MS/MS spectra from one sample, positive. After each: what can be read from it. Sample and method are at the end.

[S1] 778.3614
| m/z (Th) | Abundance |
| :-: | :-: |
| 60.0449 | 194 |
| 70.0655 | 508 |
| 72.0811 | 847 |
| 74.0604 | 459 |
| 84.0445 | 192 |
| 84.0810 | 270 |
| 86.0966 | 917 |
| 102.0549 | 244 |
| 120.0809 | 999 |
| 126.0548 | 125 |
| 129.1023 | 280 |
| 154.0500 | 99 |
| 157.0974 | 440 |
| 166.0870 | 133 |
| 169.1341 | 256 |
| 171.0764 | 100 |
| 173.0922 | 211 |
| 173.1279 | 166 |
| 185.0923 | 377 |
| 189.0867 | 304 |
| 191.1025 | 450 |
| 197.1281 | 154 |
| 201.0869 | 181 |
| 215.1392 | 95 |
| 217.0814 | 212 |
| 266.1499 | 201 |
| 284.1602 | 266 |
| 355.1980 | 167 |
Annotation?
Small ions: 120.0809 C8H10N+, 86.0966 C5H12N+, 72.0811 C4H10N+. Possible markers: 120.0809 (phenylalanine immonium), 86.0966 (leucine or isoleucine immonium). No formula scored well. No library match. RT 2.8 min.

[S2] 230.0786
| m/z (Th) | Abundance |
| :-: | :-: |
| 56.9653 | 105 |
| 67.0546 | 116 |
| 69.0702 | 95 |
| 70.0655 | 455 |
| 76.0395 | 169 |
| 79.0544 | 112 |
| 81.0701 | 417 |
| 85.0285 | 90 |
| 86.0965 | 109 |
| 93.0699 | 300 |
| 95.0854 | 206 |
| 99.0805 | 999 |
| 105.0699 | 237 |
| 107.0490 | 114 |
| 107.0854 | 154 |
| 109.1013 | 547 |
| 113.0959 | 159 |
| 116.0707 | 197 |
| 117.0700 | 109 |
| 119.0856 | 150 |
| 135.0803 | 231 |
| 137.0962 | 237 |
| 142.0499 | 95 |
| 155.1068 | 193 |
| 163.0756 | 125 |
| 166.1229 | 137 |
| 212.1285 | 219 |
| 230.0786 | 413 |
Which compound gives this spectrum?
Tentatively Phenylpropionylglycine, O=C(O)CNC(=O)CCc1ccccc1 (C11H13NO3, [M+Na]+). Another ion of the same compound would help confirm this. RT 2.9 min.

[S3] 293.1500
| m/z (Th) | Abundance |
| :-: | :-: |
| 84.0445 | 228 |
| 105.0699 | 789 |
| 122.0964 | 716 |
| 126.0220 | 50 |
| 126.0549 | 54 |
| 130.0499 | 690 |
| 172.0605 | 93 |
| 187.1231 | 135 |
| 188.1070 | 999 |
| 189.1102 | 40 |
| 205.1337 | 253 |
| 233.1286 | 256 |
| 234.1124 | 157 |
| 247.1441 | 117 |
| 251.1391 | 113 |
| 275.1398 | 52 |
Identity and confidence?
Neutral losses: C2H2O to 251.1391, CH2O2 to 247.1441, C2H4O2 to 233.1286. [M+H]+ of C15H20N2O4, probably 2-acetamido-5-oxo-5-(2-phenylethylamino)pentanoic acid, CC(=O)NC(CCC(=O)NCCc1ccccc1)C(=O)O. RT 3.0 min.
Structure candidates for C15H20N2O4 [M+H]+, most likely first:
- 2-acetamido-5-oxo-5-(2-phenylethylamino)pentanoic acid, CC(=O)NC(CCC(=O)NCCc1ccccc1)C(=O)O, p=0.70
- other, p=0.30

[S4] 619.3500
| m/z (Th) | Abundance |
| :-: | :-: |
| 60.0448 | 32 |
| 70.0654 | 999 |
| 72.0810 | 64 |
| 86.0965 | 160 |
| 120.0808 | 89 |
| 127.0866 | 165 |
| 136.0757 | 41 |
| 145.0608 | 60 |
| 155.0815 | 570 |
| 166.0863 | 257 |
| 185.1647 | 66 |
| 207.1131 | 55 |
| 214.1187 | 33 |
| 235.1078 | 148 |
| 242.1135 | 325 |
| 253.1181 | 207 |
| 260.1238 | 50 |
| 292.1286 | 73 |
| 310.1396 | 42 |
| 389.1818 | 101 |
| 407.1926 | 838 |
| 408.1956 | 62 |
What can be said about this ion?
Small ions: 155.0815 C7H11N2O2+, 127.0866 C6H11N2O+, 70.0654 C4H8N+. Possible markers: 70.0654 (proline immonium). No formula scored well. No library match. RT 3.0 min.

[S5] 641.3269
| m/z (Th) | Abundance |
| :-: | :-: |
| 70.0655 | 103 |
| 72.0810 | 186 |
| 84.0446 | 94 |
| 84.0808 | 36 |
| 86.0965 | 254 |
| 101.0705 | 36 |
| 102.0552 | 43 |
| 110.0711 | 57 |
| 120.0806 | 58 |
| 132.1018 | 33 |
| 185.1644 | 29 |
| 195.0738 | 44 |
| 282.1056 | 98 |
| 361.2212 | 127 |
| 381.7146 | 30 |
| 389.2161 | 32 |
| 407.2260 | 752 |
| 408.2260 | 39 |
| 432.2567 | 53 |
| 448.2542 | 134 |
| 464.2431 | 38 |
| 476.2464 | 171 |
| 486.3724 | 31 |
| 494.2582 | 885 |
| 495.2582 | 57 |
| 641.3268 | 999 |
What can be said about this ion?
Small ions: 86.0965 C5H12N+, 72.0810 C4H10N+, 70.0655 C4H8N+. Possible markers: 86.0965 (leucine or isoleucine immonium). No formula scored well. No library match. RT 3.0 min.

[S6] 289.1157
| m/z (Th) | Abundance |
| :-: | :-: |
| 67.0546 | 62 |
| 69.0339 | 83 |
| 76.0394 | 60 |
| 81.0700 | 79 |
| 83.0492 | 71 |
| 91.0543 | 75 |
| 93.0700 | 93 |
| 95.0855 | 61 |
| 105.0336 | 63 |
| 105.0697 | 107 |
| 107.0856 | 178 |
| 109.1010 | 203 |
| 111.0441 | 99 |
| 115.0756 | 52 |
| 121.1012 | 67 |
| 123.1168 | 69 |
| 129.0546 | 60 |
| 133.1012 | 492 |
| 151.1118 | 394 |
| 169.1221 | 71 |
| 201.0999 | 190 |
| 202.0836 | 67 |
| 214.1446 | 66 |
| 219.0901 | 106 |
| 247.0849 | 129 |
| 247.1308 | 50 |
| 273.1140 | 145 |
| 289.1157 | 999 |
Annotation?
Small ions: 151.1118 C10H15O+, 133.1012 C10H13+, 109.1010 C8H13+. No formula scored well. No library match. RT 3.0 min.

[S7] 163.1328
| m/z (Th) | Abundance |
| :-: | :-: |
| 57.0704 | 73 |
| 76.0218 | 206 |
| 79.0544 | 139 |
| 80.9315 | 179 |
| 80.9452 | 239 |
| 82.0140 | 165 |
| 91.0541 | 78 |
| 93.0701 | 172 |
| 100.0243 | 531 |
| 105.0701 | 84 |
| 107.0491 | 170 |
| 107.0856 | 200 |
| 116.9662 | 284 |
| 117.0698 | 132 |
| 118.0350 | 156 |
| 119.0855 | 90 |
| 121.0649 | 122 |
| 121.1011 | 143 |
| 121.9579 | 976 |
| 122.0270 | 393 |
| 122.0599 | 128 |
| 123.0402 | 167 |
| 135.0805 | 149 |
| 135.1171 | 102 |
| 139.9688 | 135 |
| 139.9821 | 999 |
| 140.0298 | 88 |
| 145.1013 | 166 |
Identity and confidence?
Fragments: 93.0701 C7H9+, 79.0544 C6H7+, 57.0704 C4H9+. Ion formula probably C8H19O3+. Much of the strong signal is not assigned to this ion. RT 3.0 min.

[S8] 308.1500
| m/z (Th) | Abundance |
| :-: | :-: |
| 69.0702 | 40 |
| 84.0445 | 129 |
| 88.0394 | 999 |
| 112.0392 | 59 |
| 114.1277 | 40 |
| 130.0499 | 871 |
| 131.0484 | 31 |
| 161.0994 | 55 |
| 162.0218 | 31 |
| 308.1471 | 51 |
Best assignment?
Small ions: 130.0499 C5H8NO3+, 88.0394 C3H6NO2+, 84.0445 C4H6NO+. Candidate ion formulas, none certain: C16H22NO5+, score 0.39. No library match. RT 3.1 min.

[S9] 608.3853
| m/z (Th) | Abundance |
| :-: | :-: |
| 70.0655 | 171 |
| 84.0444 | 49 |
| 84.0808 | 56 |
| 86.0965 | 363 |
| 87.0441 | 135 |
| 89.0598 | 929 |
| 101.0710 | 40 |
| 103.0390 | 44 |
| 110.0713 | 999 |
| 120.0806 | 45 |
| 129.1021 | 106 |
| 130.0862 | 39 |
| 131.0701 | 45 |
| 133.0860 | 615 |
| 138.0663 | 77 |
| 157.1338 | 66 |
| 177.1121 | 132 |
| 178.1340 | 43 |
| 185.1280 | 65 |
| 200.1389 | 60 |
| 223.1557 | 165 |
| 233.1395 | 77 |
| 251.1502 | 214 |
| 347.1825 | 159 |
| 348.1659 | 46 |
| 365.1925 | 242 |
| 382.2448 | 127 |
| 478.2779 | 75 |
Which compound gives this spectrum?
Ion formula probably C26H58NO14+. RT 3.1 min.

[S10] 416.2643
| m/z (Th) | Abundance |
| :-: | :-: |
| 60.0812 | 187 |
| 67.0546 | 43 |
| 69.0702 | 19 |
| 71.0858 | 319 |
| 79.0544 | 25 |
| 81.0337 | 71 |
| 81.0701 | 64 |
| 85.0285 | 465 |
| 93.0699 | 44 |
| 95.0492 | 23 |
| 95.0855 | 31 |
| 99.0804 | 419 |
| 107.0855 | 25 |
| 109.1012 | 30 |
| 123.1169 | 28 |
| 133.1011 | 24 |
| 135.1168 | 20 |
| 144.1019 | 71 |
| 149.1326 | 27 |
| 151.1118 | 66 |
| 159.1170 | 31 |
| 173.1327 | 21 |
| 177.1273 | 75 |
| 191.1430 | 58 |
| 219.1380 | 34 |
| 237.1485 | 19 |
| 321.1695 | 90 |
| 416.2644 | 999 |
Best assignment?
Tentatively the lipid CAR 14:2;O3 (C21H37NO7, [M+H]+). RT 3.1 min.

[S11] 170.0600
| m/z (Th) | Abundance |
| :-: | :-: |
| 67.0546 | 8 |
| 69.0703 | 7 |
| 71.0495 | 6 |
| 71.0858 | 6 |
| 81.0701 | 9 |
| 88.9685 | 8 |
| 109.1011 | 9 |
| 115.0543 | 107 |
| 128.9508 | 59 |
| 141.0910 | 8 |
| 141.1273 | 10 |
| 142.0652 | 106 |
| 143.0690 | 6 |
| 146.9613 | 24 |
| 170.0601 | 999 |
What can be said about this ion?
Neutral losses: CO to 142.0652. Fragment formulas: 142.0652 C10H8N+, 115.0543 C9H7+. Tentatively Indoleacrylic acid, O=C(O)C=Cc1c[nH]c2ccccc12 (C11H9NO2, [M+H-H2O]+). RT 3.1 min.
Structure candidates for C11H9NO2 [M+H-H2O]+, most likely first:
- Indoleacrylic acid, O=C(O)C=Cc1c[nH]c2ccccc12, p=0.61
- 3-amino-2-naphthoic acid, Nc1cc2ccccc2cc1C(=O)O, p=0.11
- other, p=0.28

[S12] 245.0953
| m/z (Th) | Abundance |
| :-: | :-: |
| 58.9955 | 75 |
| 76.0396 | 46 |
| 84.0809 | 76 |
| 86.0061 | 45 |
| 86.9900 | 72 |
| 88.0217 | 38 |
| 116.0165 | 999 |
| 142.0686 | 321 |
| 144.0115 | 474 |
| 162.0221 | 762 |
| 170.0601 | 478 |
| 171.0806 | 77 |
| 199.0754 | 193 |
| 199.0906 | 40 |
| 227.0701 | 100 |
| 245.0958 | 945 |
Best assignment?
Likely formula C10H16N2O3S ([M+H]+, ion C10H17N2O3S+). RT 3.2 min.

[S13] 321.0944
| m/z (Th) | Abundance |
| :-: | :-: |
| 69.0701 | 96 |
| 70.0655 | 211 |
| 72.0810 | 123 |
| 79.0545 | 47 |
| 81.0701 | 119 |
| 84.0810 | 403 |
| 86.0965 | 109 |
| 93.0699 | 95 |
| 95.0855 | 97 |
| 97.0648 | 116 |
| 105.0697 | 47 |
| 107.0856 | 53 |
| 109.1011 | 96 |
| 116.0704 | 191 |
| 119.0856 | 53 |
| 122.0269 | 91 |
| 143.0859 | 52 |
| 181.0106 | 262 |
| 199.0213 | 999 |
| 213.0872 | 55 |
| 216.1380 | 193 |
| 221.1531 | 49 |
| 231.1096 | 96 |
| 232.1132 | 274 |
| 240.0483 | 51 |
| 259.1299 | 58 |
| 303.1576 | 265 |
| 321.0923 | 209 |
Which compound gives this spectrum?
Small ions: 116.0704 C5H10NO2+, 84.0810 C5H10N+, 70.0655 C4H8N+. Possible markers: 84.0810 (lysine or pipecolate immonium), 70.0655 (proline immonium). No formula scored well. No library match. RT 3.2 min.

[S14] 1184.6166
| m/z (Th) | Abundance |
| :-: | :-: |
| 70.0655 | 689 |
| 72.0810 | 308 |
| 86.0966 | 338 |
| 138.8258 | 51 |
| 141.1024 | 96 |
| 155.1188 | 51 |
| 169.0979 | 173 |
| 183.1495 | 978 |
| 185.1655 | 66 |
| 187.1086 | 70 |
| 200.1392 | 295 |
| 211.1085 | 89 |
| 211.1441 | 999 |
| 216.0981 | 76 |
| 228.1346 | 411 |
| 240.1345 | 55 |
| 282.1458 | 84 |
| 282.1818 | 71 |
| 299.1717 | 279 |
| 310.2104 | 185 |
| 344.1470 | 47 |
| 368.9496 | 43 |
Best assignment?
Small ions: 86.0966 C5H12N+, 72.0810 C4H10N+, 70.0655 C4H8N+. Possible markers: 86.0966 (leucine or isoleucine immonium), 70.0655 (proline immonium). No formula scored well. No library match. RT 3.2 min.

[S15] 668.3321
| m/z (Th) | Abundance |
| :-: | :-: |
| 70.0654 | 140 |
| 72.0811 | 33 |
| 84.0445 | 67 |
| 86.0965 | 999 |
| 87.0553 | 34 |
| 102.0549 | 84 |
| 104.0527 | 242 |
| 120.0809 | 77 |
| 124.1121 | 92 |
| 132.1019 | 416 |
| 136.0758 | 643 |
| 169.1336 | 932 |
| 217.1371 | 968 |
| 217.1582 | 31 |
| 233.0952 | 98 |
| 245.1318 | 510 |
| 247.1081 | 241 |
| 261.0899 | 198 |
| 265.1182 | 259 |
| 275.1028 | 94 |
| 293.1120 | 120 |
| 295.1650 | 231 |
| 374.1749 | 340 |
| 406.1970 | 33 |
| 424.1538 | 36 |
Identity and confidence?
Fragments: 217.1371 C10H21N2OS+, 86.0965 C5H12N+. Likely formula C31H49N5O9S ([M+H]+, ion C31H50N5O9S+). RT 3.3 min.

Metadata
Organism: Mus musculus
Instrument: Q Exactive
Treatment: sleep deprivation
Method: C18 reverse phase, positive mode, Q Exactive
Strain: C57BL/6N
Extract: methanol-water (4:1)
Material: serum
Title: ONR Primary - plasma
